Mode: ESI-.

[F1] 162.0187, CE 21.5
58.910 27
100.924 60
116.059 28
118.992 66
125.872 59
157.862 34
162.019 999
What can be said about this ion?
Reads as inorganic or metal-containing ion. A better scan would help confirm this. Estimated probability 0.78. The spectrum may be mixed. It comes off at 36.8 min.

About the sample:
Organism: Solanum lycopersicum
Instrument: Thermo Q Exactive Plus Orbitrap
Run details: strain: Moneymaker; extract: isopropanol/chloroform/methanol lipid extraction; treatment: control (no waterlogging); method: C30 reversed phase, negative mode; material: roots; chromatography: Reversed phase; Thermo Accucore C30 (150 x 2.1mm,2.6um)
Dataset: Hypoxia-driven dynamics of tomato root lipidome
